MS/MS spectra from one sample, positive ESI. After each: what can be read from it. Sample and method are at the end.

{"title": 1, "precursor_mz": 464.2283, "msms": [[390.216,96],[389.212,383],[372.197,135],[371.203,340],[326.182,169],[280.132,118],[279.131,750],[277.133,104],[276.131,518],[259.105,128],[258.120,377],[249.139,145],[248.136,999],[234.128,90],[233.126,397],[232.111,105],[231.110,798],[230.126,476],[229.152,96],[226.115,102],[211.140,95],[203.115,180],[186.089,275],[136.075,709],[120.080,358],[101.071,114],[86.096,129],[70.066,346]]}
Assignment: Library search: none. No confident formula. By mass alone: 101.071 C4H9N2O+, 86.096 C5H12N+, 70.066 C4H8N+. It comes off at 263 s.

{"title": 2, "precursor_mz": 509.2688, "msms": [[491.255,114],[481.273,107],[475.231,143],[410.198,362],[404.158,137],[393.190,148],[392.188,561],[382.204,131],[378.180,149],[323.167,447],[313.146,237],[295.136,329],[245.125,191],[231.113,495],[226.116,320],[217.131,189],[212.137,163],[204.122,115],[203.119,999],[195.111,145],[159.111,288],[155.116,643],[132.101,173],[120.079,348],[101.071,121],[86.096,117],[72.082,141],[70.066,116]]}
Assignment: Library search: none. Tentative formulas, best first: C23H37N6O7+ (100% of fragment height). Losses from the precursor: CO to 481.273. By mass alone: 101.071 C4H9N2O+, 86.096 C5H12N+, 72.082 C4H10N+, 70.066 C4H8N+. It comes off at 264 s.

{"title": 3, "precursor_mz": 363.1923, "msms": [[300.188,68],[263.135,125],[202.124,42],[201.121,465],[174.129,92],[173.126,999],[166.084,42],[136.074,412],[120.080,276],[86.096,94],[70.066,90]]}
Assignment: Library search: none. Tentative formulas, best first: C16H31N2O5S+ (91% of fragment height). By mass alone: 86.096 C5H12N+, 70.066 C4H8N+. It comes off at 268 s.

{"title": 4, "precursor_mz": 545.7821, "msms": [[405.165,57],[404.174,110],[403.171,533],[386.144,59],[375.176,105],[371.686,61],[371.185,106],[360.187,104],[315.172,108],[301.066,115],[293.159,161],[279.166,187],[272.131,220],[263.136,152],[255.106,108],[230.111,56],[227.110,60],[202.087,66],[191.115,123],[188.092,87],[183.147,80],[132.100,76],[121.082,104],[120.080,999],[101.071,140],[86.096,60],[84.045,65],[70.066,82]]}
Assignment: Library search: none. No confident formula. By mass alone: 101.071 C4H9N2O+, 86.096 C5H12N+, 84.045 C4H6NO+, 70.066 C4H8N+. It comes off at 266 s.

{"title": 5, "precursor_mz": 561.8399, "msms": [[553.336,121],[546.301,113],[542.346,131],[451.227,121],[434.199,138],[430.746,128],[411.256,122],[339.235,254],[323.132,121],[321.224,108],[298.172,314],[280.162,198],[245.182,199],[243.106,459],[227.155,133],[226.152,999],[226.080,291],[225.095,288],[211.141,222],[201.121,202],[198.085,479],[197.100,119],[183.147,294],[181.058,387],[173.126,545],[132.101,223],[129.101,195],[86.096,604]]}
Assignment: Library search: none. No confident formula. By mass alone: 86.096 C5H12N+. It comes off at 267 s.

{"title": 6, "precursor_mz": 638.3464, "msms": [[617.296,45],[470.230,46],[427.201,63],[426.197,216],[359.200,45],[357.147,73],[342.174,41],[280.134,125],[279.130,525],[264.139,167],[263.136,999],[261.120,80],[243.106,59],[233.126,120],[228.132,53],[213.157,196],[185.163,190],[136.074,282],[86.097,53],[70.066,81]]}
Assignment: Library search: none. No confident formula. By mass alone: 86.097 C5H12N+, 70.066 C4H8N+. It comes off at 265 s.

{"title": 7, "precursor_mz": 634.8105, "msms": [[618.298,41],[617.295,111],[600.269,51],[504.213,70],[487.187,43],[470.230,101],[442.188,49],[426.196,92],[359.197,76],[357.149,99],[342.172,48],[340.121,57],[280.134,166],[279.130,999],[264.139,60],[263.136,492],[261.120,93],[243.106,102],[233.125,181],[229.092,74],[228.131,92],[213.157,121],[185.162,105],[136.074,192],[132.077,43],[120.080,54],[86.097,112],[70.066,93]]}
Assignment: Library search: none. No confident formula. By mass alone: 86.097 C5H12N+, 70.066 C4H8N+. It comes off at 267 s.

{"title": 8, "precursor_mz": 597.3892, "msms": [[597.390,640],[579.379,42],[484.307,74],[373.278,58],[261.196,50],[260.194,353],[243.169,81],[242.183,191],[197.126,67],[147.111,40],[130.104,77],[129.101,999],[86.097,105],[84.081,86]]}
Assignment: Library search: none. No confident formula. By mass alone: 86.097 C5H12N+, 84.081 C5H10N+. It comes off at 269 s.

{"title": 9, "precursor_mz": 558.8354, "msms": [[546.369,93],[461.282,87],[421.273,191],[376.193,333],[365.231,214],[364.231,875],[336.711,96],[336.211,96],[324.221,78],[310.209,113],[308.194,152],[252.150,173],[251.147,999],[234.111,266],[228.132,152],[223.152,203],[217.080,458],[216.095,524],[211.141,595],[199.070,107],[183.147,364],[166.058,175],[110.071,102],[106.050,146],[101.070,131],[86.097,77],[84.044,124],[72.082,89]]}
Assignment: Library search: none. No confident formula. By mass alone: 101.070 C4H9N2O+, 86.097 C5H12N+, 72.082 C4H10N+. It comes off at 271 s.

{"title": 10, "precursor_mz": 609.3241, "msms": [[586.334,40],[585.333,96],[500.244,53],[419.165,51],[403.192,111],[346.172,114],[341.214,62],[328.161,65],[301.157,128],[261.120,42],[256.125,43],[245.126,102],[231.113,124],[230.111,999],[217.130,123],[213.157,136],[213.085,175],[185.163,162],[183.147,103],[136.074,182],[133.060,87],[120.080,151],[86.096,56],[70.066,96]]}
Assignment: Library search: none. No confident formula. By mass alone: 86.096 C5H12N+, 70.066 C4H8N+. It comes off at 271 s.

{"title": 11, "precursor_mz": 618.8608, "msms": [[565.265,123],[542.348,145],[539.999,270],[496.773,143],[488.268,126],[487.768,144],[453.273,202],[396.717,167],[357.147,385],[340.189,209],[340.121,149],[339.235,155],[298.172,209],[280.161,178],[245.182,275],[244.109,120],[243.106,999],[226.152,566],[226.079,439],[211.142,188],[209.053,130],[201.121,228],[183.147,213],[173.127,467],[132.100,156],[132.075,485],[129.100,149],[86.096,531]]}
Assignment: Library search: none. No confident formula. By mass alone: 86.096 C5H12N+. It comes off at 266 s.

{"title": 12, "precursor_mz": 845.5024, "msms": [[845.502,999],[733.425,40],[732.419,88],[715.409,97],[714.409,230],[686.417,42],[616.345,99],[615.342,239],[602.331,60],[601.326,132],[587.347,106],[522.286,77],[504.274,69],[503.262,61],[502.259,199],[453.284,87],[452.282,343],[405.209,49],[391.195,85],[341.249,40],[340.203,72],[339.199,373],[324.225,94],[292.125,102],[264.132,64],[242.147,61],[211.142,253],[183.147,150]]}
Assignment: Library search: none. No confident formula. It comes off at 271 s.

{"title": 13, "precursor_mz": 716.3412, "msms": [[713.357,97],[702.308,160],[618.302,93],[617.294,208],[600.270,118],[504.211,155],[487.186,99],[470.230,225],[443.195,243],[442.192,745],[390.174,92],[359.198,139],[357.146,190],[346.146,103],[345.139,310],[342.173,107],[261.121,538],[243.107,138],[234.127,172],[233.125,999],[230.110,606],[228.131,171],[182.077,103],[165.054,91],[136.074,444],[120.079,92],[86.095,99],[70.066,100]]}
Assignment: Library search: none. Tentative formulas, best first: C34H54NO15+ (92% of fragment height). By mass alone: 86.095 C5H12N+, 70.066 C4H8N+. It comes off at 271 s.

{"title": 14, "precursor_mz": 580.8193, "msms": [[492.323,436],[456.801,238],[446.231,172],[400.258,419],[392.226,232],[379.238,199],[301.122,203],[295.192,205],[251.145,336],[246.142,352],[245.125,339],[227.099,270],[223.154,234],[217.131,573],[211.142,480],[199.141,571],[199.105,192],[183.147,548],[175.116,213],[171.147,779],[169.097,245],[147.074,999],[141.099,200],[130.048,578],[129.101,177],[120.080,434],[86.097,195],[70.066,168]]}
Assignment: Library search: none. No confident formula. By mass alone: 86.097 C5H12N+, 70.066 C4H8N+. It comes off at 263 s.

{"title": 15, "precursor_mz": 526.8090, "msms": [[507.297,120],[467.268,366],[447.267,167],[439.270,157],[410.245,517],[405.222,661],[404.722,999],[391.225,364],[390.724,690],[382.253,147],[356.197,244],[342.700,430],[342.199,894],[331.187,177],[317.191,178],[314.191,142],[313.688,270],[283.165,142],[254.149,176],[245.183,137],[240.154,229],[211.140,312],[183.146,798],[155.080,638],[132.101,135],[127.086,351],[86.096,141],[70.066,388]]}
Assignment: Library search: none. No confident formula. By mass alone: 86.096 C5H12N+, 70.066 C4H8N+. It comes off at 268 s.

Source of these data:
Source given for the study: food metagenome
Instrument: maXis
Method: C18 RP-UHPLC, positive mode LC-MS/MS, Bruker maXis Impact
Food description: herbed goat cheese
Material: Cheese_goat_soft_not_bloomy
Extract: ethanol
Study: GFOP - Food - Plate22 grain complex
